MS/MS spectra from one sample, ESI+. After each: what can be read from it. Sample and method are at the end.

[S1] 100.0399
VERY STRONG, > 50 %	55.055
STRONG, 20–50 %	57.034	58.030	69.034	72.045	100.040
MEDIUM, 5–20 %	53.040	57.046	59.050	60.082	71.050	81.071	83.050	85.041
Fragments with one fitting formula: 72.045 C3H6NO+, 69.034 C4H5O+, 58.030 C2H4NO+. Formula: undetermined. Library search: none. tR 17.5 min. Energy setting: 30.

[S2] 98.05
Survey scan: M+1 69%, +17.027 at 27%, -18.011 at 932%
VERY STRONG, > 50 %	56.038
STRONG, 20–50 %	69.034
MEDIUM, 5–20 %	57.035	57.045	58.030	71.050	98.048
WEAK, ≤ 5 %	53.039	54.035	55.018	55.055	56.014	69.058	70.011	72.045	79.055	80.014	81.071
Fragments with one fitting formula: 69.034 C4H5O+, 58.030 C2H4NO+, 57.045 C2H5N2+. Formula: undetermined. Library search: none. tR 17.5 min. Energy setting: 30.

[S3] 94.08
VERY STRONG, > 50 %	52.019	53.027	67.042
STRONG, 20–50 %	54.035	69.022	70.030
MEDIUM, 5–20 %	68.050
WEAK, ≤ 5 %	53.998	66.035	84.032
Formula: undetermined. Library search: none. The spectrum may be mixed. tR 17.5 min. Energy setting: 30.

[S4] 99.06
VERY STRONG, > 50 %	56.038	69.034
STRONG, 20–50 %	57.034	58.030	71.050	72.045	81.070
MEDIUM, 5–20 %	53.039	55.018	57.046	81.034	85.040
Formula: undetermined. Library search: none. tR 17.5 min. Energy setting: 30.

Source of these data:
Organism or sample type: Zea mays
MS platform: Thermo Q Exactive Orbitrap
This injection: time: 16 days after pollination; method: positive mode; treatment: control temperature (normal day / normal night); material: Maize kernel; chromatography: Reversed phase; ACE Excel 2 C18-PFP (100 x 2.1mm, 2um)
Study: 2014 Biotron Experiment Metabolites
